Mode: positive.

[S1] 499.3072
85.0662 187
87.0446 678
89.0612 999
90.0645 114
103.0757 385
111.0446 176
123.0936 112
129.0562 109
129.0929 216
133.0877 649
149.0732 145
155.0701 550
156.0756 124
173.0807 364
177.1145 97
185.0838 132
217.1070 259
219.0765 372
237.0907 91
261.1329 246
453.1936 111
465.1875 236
Low-mass fragments fit 129.0929 C7H13O2+, 123.0936 C7H11N2+, 89.0612 C4H9O2+, 87.0446 C4H7O2+, 85.0662 C5H9O+. No confident formula. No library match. Retention 219 s.

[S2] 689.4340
85.0653 255 C5H9O+
87.0446 538 C4H7O2+
89.0602 322 C4H9O2+
103.0757 999 C5H11O2+
104.0791 56
117.0912 150 C6H13O2+
129.0911 261 C7H13O2+
133.0859 165
147.1015 267 C7H15O3+
173.1172 90 C9H17O3+
177.1120 35
Ion formula probably C32H65O15+. Estimated probability 0.86. Retention 225 s.

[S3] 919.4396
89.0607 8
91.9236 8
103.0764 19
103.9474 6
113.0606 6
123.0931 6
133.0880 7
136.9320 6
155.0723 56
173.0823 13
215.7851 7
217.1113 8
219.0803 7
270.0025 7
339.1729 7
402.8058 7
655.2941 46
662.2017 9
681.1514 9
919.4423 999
Low-mass fragments fit 123.0931 C7H11N2+, 89.0607 C4H9O2+. No confident formula. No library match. Retention 319 s.

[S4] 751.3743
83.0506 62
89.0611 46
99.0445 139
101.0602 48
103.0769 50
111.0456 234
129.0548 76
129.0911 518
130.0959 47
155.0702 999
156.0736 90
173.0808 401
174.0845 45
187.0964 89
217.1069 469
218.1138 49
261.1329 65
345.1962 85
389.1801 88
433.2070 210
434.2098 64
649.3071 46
Low-mass fragments fit 111.0456 C6H7O2+, 83.0506 C5H7O+. No confident formula. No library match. Retention 338 s.

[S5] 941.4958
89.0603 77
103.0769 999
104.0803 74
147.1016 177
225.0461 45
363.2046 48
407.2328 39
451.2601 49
Low-mass fragments fit 103.0769 C5H11O2+, 89.0603 C4H9O2+. No confident formula. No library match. Retention 647 s.

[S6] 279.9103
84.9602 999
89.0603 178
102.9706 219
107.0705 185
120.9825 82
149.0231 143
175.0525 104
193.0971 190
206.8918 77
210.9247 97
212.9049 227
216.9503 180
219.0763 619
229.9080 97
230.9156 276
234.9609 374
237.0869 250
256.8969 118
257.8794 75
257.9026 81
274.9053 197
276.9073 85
Reads as inorganic or metal-containing ion. Estimated probability 0.80. Retention 667 s.

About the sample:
Organism or sample type: Homo sapiens
Instrument: Q Exactive
Preparation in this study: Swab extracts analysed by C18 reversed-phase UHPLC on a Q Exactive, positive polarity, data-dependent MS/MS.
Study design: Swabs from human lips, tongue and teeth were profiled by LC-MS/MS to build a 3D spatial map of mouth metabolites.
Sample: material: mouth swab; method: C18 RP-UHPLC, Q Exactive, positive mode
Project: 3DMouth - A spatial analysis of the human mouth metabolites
